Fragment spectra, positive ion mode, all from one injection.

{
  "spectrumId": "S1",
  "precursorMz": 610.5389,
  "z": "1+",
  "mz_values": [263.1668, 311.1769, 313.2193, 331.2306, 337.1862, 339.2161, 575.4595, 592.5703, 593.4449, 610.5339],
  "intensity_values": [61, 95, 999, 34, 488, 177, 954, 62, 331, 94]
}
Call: Composition C37H72NO5+; not identified further. This scan alone may not settle the call. Some main peaks are unassigned, so the spectrum may be mixed. tR 1338 s.

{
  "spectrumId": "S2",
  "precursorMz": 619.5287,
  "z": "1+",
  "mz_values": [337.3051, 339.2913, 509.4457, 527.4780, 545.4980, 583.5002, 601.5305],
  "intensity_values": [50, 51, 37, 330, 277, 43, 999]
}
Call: Tentative composition C39H71O5+. This scan alone may not settle the call. Some main peaks are unassigned, so the spectrum may be mixed. tR 1345 s.

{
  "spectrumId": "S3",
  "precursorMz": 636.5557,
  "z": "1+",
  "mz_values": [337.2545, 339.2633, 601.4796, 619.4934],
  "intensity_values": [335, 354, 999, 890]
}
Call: Composition C39H74NO5+; not identified further. This scan alone may not settle the call. Some main peaks are unassigned, so the spectrum may be mixed. tR 1348 s.

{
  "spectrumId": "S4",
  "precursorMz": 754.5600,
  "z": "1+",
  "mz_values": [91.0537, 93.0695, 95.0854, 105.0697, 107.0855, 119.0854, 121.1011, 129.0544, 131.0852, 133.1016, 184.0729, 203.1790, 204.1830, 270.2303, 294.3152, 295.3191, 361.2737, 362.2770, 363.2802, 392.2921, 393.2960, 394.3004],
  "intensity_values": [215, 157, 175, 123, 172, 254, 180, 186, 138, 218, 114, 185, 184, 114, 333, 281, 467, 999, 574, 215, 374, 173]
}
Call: Fragments with one fitting formula: 133.1016 C10H13+, 131.0852 C10H11+, 129.0544 C6H9O3+, 121.1011 C9H13+, 119.0854 C9H11+, 107.0855 C8H11+, 105.0697 C8H9+, 95.0854 C7H11+, 93.0695 C7H9+, 91.0537 C7H7+. tR 1309 s.

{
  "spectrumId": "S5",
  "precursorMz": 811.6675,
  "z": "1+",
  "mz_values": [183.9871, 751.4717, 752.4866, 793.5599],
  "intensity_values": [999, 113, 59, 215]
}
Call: Tentative composition C47H92N2O6P+. This scan alone may not settle the call. tR 1344 s.

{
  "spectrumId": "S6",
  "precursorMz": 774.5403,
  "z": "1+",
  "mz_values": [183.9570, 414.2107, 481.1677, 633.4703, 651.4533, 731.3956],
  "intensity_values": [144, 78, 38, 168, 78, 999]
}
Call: Tentative composition C43H78NNaO7P+. This scan alone may not settle the call. Some main peaks are unassigned, so the spectrum may be mixed. tR 1310 s.

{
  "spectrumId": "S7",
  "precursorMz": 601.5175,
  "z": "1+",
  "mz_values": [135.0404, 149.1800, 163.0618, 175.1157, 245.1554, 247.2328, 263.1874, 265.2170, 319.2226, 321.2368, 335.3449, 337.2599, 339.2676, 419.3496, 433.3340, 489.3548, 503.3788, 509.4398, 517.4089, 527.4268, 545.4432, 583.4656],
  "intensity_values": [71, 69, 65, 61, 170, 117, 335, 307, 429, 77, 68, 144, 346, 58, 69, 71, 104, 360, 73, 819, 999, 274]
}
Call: Tentative composition C39H69O4+. This scan alone may not settle the call. Some main peaks are unassigned, so the spectrum may be mixed. tR 1342 s.

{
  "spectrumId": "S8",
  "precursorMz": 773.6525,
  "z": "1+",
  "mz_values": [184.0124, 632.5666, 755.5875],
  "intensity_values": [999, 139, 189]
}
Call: [M+H]+ of PE-Cer 42:1;O2, C44H89N2O6P. This scan alone may not settle the call. (p = 0.91). tR 1349 s.

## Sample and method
Source: Homo sapiens
MS platform: LTQ Velos ETD
Study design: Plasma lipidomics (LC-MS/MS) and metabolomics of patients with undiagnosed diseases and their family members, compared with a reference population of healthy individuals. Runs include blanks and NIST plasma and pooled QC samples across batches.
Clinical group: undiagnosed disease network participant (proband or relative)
Material: blood plasma
Method: LC-MS/MS lipidomics, positive mode
Title: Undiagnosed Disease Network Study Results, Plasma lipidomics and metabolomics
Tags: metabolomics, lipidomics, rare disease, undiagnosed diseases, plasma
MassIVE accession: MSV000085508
